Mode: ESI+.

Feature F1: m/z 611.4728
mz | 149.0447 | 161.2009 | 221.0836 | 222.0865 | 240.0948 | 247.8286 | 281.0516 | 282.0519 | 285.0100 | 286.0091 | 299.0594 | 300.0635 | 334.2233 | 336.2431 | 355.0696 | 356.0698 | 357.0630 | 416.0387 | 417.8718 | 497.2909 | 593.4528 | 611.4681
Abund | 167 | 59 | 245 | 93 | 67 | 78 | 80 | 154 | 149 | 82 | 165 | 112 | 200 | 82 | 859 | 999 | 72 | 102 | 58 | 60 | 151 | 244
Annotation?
Likely siloxane background ion. Estimated probability 0.95. It comes off at 10.7 min.

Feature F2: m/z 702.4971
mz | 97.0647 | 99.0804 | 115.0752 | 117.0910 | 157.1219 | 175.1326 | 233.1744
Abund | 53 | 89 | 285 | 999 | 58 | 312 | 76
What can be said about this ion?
Fragments with one fitting formula: 117.0910 C6H13O2+, 115.0752 C6H11O2+, 99.0804 C6H11O+, 97.0647 C6H9O+. Ranked ion formulas (unconfirmed): C34H72NO13+ 0.36. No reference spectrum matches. It comes off at 10.7 min.

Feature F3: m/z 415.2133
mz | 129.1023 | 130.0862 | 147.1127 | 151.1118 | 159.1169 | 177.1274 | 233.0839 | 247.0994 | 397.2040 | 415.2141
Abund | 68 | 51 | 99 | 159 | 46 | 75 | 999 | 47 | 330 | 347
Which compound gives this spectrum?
Tentative composition C24H32ClN2O2+. Estimated probability 0.53. It comes off at 10.8 min.
Peak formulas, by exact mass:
  129.1023 = C6H13N2O+
  130.0862 = C6H12NO2+
  147.1127 = C6H15N2O2+
  151.1118 = C10H15O+
  159.1169 = C12H15+
  177.1274 = C12H17O+
  233.0839 = C13H14ClN2+
  247.0994 = C14H16ClN2+
  397.2040 = C24H30ClN2O+ (H2O lost)
  415.2141 = precursor

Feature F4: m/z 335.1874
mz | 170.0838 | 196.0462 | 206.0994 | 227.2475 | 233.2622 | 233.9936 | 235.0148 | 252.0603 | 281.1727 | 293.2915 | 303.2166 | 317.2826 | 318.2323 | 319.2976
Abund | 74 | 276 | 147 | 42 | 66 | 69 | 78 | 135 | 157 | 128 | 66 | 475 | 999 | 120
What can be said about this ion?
Composition C19H28ClN2O+; not identified further. A better scan would help confirm this. Some main peaks are unassigned, so the spectrum may be mixed. It comes off at 10.8 min.

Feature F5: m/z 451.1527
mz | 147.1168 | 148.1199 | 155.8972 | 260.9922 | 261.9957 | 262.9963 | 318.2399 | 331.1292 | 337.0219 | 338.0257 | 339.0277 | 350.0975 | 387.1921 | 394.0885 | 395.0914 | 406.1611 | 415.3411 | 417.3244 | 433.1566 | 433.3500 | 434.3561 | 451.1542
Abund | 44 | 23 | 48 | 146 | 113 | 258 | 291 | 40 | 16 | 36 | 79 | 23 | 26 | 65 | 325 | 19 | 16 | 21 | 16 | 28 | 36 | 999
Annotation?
Losses from the precursor: C4H8 to 395.0914. Fragments with one fitting formula: 147.1168 C11H15+. No confident formula. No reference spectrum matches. It comes off at 10.9 min.

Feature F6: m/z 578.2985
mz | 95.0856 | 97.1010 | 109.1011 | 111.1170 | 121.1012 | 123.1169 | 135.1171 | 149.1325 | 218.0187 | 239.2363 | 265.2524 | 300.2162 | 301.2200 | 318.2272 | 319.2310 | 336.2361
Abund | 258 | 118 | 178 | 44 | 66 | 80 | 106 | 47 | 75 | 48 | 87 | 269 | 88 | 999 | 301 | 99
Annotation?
Fragments with one fitting formula: 135.1171 C10H15+, 123.1169 C9H15+, 121.1012 C9H13+, 109.1011 C8H13+, 97.1010 C7H13+, 95.0856 C7H11+. Ranked ion formulas (unconfirmed): C27H48NO10S+ 0.26. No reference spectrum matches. It comes off at 11.0 min.

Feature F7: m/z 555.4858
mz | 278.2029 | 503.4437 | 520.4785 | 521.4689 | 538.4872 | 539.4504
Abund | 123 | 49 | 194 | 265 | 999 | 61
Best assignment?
Tentative composition C36H63N2O2+. Another ion of the same compound would help confirm this. Estimated probability 0.54. It comes off at 11.0 min.
Peak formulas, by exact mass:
  278.2029 = C21H26+•
  538.4872 = C36H62N2O+•

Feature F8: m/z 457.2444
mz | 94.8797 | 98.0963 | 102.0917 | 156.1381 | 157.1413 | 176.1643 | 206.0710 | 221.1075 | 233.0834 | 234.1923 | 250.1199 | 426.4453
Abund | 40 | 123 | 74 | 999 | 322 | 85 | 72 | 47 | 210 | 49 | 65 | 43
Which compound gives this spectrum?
Fragments with one fitting formula: 156.1381 C9H18NO+, 102.0917 C5H12NO+, 98.0963 C6H12N+. No confident formula. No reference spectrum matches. It comes off at 11.2 min.

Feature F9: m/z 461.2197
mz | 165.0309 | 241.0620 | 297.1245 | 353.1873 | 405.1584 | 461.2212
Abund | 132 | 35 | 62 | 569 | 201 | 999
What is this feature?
Losses from the precursor: C4H8 to 405.1584. Ranked ion formulas (unconfirmed): C22H39O6P2+ 0.32. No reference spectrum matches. It comes off at 11.2 min.

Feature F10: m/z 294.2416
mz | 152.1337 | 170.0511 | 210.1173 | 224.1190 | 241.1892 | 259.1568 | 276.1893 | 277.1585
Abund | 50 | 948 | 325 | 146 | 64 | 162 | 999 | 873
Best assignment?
Composition C18H32NO2+; not identified further. A better scan would help confirm this. Some main peaks are unassigned, so the spectrum may be mixed. It comes off at 11.2 min.

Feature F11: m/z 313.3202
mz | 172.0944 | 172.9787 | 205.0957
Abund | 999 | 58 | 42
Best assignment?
Tentative composition C19H41N2O+. Some main peaks are unassigned, so the spectrum may be mixed. It comes off at 11.2 min.

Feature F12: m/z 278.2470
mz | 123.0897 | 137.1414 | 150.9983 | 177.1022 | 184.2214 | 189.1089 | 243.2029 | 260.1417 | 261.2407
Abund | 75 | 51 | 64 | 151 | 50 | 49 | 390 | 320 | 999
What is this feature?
Composition C18H32NO+; not identified further. A better scan would help confirm this. Some main peaks are unassigned, so the spectrum may be mixed. It comes off at 11.3 min.

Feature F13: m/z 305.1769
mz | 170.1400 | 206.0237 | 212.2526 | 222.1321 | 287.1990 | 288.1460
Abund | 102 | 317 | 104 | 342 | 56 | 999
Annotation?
Composition C18H26ClN2+; not identified further. A better scan would help confirm this. It comes off at 11.4 min.

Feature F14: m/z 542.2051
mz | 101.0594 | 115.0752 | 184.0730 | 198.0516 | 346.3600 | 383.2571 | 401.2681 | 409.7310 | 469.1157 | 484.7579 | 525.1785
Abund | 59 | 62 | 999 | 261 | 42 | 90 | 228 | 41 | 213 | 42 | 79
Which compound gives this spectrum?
Fragments with one fitting formula: 115.0752 C6H11O2+. No confident formula. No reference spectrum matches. It comes off at 11.4 min.

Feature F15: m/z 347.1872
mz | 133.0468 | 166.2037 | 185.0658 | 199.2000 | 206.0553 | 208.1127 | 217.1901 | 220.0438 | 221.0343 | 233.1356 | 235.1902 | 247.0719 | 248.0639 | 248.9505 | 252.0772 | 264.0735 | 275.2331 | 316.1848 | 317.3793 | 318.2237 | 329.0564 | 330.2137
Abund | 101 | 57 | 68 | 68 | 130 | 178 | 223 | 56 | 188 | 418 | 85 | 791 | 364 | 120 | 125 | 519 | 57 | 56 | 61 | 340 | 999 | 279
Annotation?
Composition C20H28ClN2O+; not identified further. A better scan would help confirm this. Some main peaks are unassigned, so the spectrum may be mixed. It comes off at 11.5 min.

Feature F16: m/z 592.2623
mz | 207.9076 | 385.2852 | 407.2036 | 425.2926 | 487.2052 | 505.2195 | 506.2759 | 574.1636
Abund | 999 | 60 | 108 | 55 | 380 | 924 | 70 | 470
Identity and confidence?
Composition C28H44NNaO9P+; not identified further. A better scan would help confirm this. Some main peaks are unassigned, so the spectrum may be mixed. It comes off at 11.6 min.

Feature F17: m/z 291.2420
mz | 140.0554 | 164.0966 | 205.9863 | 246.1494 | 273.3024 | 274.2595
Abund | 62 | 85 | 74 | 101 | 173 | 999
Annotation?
Composition C18H31N2O+; not identified further. A better scan would help confirm this. Some main peaks are unassigned, so the spectrum may be mixed. It comes off at 11.7 min.

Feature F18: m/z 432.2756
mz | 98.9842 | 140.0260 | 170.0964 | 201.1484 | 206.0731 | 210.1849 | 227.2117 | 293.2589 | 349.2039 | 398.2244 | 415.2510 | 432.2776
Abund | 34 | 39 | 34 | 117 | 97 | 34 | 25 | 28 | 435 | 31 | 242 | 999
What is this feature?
Losses from the precursor: NH3 to 415.2510. Fragments with one fitting formula: 170.0964 C12H12N+. Ranked ion formulas (unconfirmed): C25H39ClN3O+ 0.47. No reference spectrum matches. It comes off at 11.7 min.

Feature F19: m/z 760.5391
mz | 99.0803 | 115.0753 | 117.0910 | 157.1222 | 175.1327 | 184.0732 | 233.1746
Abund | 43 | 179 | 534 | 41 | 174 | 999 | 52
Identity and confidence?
Fragments with one fitting formula: 117.0910 C6H13O2+, 115.0753 C6H11O2+. No confident formula. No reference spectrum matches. It comes off at 11.7 min.

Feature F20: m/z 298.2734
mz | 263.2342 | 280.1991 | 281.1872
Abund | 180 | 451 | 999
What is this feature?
Tentative composition C18H36NO2+. A better scan would help confirm this. Some main peaks are unassigned, so the spectrum may be mixed. It comes off at 11.9 min.

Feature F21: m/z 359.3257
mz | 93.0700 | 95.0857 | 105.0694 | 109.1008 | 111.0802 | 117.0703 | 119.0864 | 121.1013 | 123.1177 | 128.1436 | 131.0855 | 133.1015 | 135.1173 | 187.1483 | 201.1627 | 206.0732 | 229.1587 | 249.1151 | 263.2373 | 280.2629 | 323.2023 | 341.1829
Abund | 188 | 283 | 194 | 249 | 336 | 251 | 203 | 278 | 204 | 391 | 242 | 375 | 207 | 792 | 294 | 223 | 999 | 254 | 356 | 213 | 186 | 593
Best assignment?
Fragments with one fitting formula: 135.1173 C10H15+, 133.1015 C10H13+, 131.0855 C10H11+, 128.1436 C8H18N+, 121.1013 C9H13+, 117.0703 C9H9+, 109.1008 C8H13+, 105.0694 C8H9+, 95.0857 C7H11+, 93.0700 C7H9+. No confident formula. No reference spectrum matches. It comes off at 12.0 min.

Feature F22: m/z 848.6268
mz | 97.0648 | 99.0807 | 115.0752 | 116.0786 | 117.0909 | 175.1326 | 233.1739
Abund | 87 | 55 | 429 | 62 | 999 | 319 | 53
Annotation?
[M+NH4]+ of C42H86O15, probably CC(O)COC(C)COC(C)COC(C)COC(C)COC(C)COC(C)COC(C)COC(C)COC(C)COC(C)COC(C)COC(C)COC(C)CO. Likely class: Organooxygen compounds. Estimated probability 0.77. It comes off at 12.1 min.
Structure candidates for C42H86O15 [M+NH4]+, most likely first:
  CC(O)COC(C)COC(C)COC(C)COC(C)COC(C)COC(C)COC(C)COC(C)COC(C)COC(C)COC(C)COC(C)COC(C)CO (77%)
  something else (23%)
Peak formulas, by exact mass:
  97.0648 = C6H9O+
  99.0807 = C6H11O+
  115.0752 = C6H11O2+
  117.0909 = C6H13O2+
  175.1326 = C9H19O3+
  233.1739 = C12H25O4+

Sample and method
Source: Mus musculus
Acquired on: LTQ Orbitrap Velos
Study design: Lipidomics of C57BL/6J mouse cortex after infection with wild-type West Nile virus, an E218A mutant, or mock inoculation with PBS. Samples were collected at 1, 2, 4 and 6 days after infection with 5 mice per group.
Time: 6 days
Method: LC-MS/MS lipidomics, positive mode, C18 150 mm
Strain: C57BL/6J
Treatment: West Nile virus E218A mutant
Material: brain cortex
Extract: MPLEx chloroform/methanol, lipid phase
Title: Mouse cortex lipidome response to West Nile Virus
